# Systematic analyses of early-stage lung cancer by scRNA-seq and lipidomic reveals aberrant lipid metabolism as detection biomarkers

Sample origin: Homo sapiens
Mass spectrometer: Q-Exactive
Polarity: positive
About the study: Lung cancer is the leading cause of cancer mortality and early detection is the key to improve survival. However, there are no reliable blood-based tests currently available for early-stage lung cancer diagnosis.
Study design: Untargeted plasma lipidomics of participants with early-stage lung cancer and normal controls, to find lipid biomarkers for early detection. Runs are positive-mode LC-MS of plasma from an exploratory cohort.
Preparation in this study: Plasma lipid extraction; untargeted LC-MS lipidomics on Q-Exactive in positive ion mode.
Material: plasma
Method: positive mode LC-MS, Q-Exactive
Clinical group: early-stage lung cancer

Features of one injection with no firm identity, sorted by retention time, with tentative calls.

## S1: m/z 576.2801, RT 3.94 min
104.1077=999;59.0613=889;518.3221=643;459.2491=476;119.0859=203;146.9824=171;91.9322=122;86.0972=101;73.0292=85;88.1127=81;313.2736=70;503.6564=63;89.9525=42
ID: Low-mass fragments fit 119.0859 C9H11+, 104.1077 C5H14NO+, 88.1127 C5H14N+, 86.0972 C5H12N+, 73.0292 C3H5O2+, 59.0613 C2H7N2+. Possible markers: 104.1077 (choline). No formula scored well. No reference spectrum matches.

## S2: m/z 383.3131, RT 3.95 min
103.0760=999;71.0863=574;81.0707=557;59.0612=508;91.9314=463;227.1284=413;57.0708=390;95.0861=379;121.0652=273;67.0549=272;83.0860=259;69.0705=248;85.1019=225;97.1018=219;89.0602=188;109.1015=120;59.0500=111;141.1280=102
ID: Low-mass fragments fit 109.1015 C8H13+, 97.1018 C7H13+, 95.0861 C7H11+, 89.0602 C4H9O2+, 85.1019 C6H13+, 83.0860 C6H11+, 81.0707 C6H9+, 71.0863 C5H11+, 69.0705 C5H9+, 67.0549 C5H7+, 59.0612 C2H7N2+, 59.0500 C3H7O+, 57.0708 C4H9+. Possible markers: 89.0602 (polyethylene glycol unit). Ranked ion formulas (unconfirmed): C23H43O4+ (87% of fragment height). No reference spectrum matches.

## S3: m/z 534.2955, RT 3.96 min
104.1077=999 (C5H14NO+);534.2969=501 (precursor);59.0613=263;475.2232=240 (C21H41KO7P+ (C3H9N lost));86.0973=232 (C5H12N+);88.1129=159 (C5H14N+);119.0859=123 (C9H11+);102.1283=73 (C6H16N+);105.1110=41;120.0895=41
ID: Probably LPC 16:0, C24H50NO7P, as [M+K]+. (p = 0.83)

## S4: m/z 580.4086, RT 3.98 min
184.0739=999;104.1077=881 (C5H14NO+);522.3571=619 (C26H53NO7P+ (C2H6N2 lost));86.0972=266 (C5H12N+);523.3618=129;59.0614=107 (C2H7N2+);125.0003=90 (C2H6O4P+);60.0817=64 (C3H10N+);504.3503=60 (C26H51NO6P+ (C2H8N2O lost));84.9118=50;185.0770=40;91.9289=36
ID: Tentative composition C28H59N3O7P+. (p = 0.74)

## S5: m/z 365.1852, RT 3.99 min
365.1860=999 (precursor);88.1128=126 (C5H14N+);91.9307=99;279.0936=26;59.0612=26 (C2H7N2+);89.0604=22;329.2421=19;57.0706=19 (C4H9+);255.1973=18;69.0705=17 (C5H9+);265.8204=16;145.0291=16 (C9H5O2+)
ID: Tentative composition C22H25N2O3+. A better scan would help confirm this. (p = 0.79)

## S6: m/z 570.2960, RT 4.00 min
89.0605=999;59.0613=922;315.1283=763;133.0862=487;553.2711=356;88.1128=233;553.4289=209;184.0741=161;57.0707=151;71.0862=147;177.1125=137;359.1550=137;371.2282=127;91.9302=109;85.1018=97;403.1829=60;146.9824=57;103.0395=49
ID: Precursor loses NH3 to 553.2711. Low-mass fragments fit 89.0605 C4H9O2+, 88.1128 C5H14N+, 85.1018 C6H13+, 71.0862 C5H11+, 59.0613 C2H7N2+, 57.0707 C4H9+. Possible markers: 89.0605 (polyethylene glycol unit). Ranked ion formulas (unconfirmed): C26H44N5O7S+ (89% of fragment height). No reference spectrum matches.

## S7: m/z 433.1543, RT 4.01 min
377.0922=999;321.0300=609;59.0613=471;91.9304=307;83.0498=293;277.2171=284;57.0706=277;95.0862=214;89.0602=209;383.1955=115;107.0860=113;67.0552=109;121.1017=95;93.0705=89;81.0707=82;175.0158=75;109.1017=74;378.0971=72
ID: Precursor loses C4H8 to 377.0922. Low-mass fragments fit 121.1017 C9H13+, 109.1017 C8H13+, 107.0860 C8H11+, 95.0862 C7H11+, 93.0705 C7H9+, 89.0602 C4H9O2+, 81.0707 C6H9+, 67.0552 C5H7+, 59.0613 C2H7N2+, 57.0706 C4H9+. Possible markers: 89.0602 (polyethylene glycol unit). No formula scored well. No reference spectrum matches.

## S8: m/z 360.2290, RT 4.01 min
217.0632=999 (C10H14ClO3+ (C9H21N lost));71.0864=538 (C5H11+);155.0262=516 (C8H8ClO+);89.0605=429;85.1019=258 (C6H13+);57.0707=193 (C4H9+);59.0612=111;91.9284=72;129.0187=60;308.2965=58;91.9343=54;301.1430=48;320.7494=36;95.0860=34;218.0661=30
ID: C19H35ClNO3+; most likely C19H31ClO3 as [M+NH4]+. No structure assigned. (p = 0.76)

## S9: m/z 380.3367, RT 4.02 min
195.1232=999 (C8H19O5+ (C12H27N lost));89.0605=828;133.0862=378;95.0864=135 (C7H11+);102.1285=81;151.0968=71 (C6H15O4+);93.0704=70 (C7H9+);121.1017=67 (C9H13+);85.1018=60 (C6H13+);81.0707=60 (C6H9+);177.1124=59;277.2174=52;363.3112=51 (C20H43O5+ (NH3 lost));91.9342=49;313.1938=45;91.9279=41
ID: Tentatively 3,6,9,12-Tetraoxatetracosan-1-ol, CCCCCCCCCCCCOCCOCCOCCOCCO or a related isomer (C20H42O5, [M+NH4]+). Likely class: Organooxygen compounds. (p = 0.67).
Candidates for C20H42O5 [M+NH4]+, with the chance of each: 3,6,9,12-Tetraoxatetracosan-1-ol, CCCCCCCCCCCCOCCOCCOCCOCCO: 0.67; 2-[2-[2-(2-dodecan-2-yloxyethoxy)ethoxy]ethoxy]ethanol, CCCCCCCCCCC(C)OCCOCCOCCOCCO: 0.09; 2-[2-[2-(2-dodecan-3-yloxyethoxy)ethoxy]ethoxy]ethanol, CCCCCCCCCC(CC)OCCOCCOCCOCCO: 0.06; something else: 0.18

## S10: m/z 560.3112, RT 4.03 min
104.1077=999 (C5H14NO+);59.0613=759;560.3124=439 (precursor);91.9293=181;147.0805=179 (C10H11O+);543.2204=172;431.0930=151;86.0970=149 (C5H12N+);501.2391=146 (C23H43KO7P+ (C3H9N lost));88.1127=68 (C5H14N+);339.8903=47;495.2189=40;336.7138=40;235.7843=39
ID: C26H52KNO7P+; most likely C26H52NO7P as [M+K]+. No structure assigned. (p = 0.92)

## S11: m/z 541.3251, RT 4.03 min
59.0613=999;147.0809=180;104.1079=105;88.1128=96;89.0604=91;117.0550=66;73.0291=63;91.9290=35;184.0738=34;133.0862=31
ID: Tentative composition C27H51NaO7P+. Another ion of the same compound would help confirm this. Much of the strong signal is not assigned to this ion.

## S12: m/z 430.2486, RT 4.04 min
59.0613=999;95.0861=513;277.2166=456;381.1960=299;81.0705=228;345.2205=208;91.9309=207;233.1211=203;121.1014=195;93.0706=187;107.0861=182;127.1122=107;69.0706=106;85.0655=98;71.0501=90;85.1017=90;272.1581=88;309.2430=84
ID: Low-mass fragments fit 121.1014 C9H13+, 107.0861 C8H11+, 95.0861 C7H11+, 93.0706 C7H9+, 85.1017 C6H13+, 81.0705 C6H9+, 71.0501 C4H7O+, 69.0706 C5H9+, 59.0613 C2H7N2+. Ranked ion formulas (unconfirmed): C27H32N3O2+ (92% of fragment height). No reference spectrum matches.

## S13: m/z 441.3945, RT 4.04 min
59.0613=999;71.0863=342 (C5H11+);129.0551=272 (C6H9O3+);111.0445=256 (C6H7O2+);91.9323=254;88.1126=240;57.0708=233 (C4H9+);101.0605=209 (C5H9O2+);147.0656=147 (C6H11O4+);85.1018=135 (C6H13+);87.0449=47 (C4H7O2+);55.0550=38;311.2577=38;102.1285=35
ID: C27H53O4+; most likely C27H52O4 as [M+H]+. No structure assigned. (p = 0.90).
Candidates for C27H52O4 [M+H]+, with the chance of each: CCCCCCCCCCCCCOC(=O)CCCCC(=O)OCCCCCCCC (in silico): 0.14; something else: 0.86

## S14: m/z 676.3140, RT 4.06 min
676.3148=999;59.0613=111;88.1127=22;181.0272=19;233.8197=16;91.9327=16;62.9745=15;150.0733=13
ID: Tentative composition C33H53NNaO8P2+. Another ion of the same compound would help confirm this.

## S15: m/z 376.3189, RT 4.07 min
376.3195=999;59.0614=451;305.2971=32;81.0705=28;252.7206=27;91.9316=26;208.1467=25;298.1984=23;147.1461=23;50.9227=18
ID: Low-mass fragments fit 81.0705 C6H9+, 59.0614 C2H7N2+. No formula scored well. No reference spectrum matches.

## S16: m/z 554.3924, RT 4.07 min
184.0739=999;104.1077=724 (C5H14NO+);496.3411=698 (C24H51NO7P+ (C2H6N2 lost));86.0972=241 (C5H12N+);59.0613=178 (C2H7N2+);497.3460=97;478.3316=69 (C24H49NO6P+ (C2H8N2O lost));125.0003=65 (C2H6O4P+);60.0816=59 (C3H10N+);91.9290=45;88.1126=41 (C5H14N+);198.0902=40 (C6H17NO4P+);73.0293=37;89.0602=33;71.0861=33
ID: C26H57N3O7P+; most likely C26H53N2O7P as [M+NH4]+. No structure assigned. (p = 0.72)

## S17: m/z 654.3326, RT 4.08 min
637.3069=999 (C33H51O8P2+ (NH3 lost));581.2444=704 (C29H43O8P2+ (C4H11N lost));337.0244=510;525.1819=364 (C25H35O8P2+ (C8H19N lost));638.3101=258;393.0871=238 (C15H23O8P2+);147.1172=231 (C11H15+);83.0499=212 (C5H7O+);582.2477=164;57.0708=144 (C4H9+);469.1188=104 (C21H27O8P2+ (C12H27N lost));526.1842=76;239.0474=75;227.0474=41 (C10H12O4P+);181.0262=37;338.0279=35;141.0705=34;91.0551=33
ID: C33H54NO8P2+; most likely C33H50O8P2 as [M+NH4]+. No structure assigned. (p = 0.70).
Candidates for C33H50O8P2 [M+NH4]+, with the chance of each: CC(C)(C)c1ccc(OP2(=O)OCC3(CO2)COP(=O)(Oc2ccc(C(C)(C)C)cc2C(C)(C)C)OC3)c(C(C)(C)C)c1: 0.51; something else: 0.49

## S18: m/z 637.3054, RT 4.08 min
637.3069=999 (precursor);581.2444=951 (C29H43O8P2+ (C4H8 lost));337.0243=827;525.1819=556 (C25H35O8P2+ (C8H16 lost));393.0871=405 (C15H23O8P2+);83.0500=403 (C5H7O+);147.1172=356 (C11H15+);57.0708=277 (C4H9+);582.2483=216;469.1191=183 (C21H27O8P2+ (C12H24 lost));239.0470=133;526.1866=102;59.0613=70;175.0163=70 (C6H8O4P+);227.0472=68 (C10H12O4P+);141.0702=65 (C11H9+);91.0549=59 (C7H7+);163.0158=57 (C5H8O4P+)
ID: Tentative composition C33H51O8P2+. (p = 0.77)

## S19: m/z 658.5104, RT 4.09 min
89.0605=999 (C4H9O2+);59.0613=712;133.0865=498 (C6H13O3+);459.2796=326 (C20H43O11+ (C13H29N lost));658.5114=253 (precursor);601.2738=103;177.1125=97 (C8H17O4+);87.0447=90 (C4H7O2+);641.3187=48;640.3203=44;460.2889=37;85.1022=36;57.0707=33;104.1079=33;391.1638=31;641.4778=30
ID: C33H72NO11+; most likely C33H68O11 as [M+NH4]+. No structure assigned. Likely class: Organooxygen compounds. (p = 0.71).
Candidates for C33H68O11 [M+NH4]+, with the chance of each: C13-Alcohol-10-ethoxylate, CCCCCCCCCCCCCOCCOCCOCCOCCOCCOCCOCCOCCOCCOCCO: 0.23; CCCCCCCCCCCC(C)OCCOCCOCCOCCOCCOCCOCCOCCOCCOCCO: 0.16; something else: 0.61

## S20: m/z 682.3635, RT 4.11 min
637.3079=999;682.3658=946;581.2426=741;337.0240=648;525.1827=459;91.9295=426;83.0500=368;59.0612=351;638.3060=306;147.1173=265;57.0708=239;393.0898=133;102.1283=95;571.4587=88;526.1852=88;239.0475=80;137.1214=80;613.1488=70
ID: Precursor loses C2H7N to 637.3079. Low-mass fragments fit 147.1173 C11H15+, 102.1283 C6H16N+, 59.0612 C2H7N2+, 57.0708 C4H9+. No formula scored well. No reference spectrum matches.

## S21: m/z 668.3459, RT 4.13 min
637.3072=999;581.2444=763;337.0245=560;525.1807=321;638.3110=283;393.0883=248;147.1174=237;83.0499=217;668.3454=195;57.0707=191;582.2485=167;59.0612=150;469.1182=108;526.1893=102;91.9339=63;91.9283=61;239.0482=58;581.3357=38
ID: Precursor loses CH5N to 637.3072. Low-mass fragments fit 147.1174 C11H15+, 59.0612 C2H7N2+, 57.0707 C4H9+. No formula scored well. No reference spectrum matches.

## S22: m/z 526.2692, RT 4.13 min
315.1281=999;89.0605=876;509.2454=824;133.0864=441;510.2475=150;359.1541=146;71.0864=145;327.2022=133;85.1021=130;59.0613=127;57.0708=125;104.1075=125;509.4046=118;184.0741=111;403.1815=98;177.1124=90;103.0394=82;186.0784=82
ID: Precursor loses NH3 to 509.2454. Low-mass fragments fit 104.1075 C5H14NO+, 103.0394 C4H7O3+, 89.0605 C4H9O2+, 85.1021 C6H13+, 71.0864 C5H11+, 59.0613 C2H7N2+, 57.0708 C4H9+. Possible markers: 89.0605 (polyethylene glycol unit). No formula scored well. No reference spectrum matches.

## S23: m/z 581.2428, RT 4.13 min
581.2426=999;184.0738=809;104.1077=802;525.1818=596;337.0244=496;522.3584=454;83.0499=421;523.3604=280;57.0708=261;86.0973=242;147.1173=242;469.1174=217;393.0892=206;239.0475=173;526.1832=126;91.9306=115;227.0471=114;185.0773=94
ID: Precursor loses C4H8 to 525.1818. Low-mass fragments fit 147.1173 C11H15+, 104.1077 C5H14NO+, 86.0973 C5H12N+, 57.0708 C4H9+. Possible markers: 104.1077 (choline). No formula scored well. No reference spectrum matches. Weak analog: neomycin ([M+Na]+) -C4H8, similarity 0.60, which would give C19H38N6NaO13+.

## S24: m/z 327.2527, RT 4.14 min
57.0709=999 (C4H9+);327.2542=800 (precursor);127.1123=649 (C8H15O+);109.1020=219 (C8H13+);91.9309=131;67.0550=111 (C5H7+);69.0708=37;71.0864=34;282.2786=33;81.0704=32
ID: Tentative composition C19H35O4+.

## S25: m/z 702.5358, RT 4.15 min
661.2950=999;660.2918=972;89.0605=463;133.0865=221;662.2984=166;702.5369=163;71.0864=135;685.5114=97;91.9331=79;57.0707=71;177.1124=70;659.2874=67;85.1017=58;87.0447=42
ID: Tentative composition C35H76NO12+. A better scan would help confirm this. Much of the strong signal is not assigned to this ion.
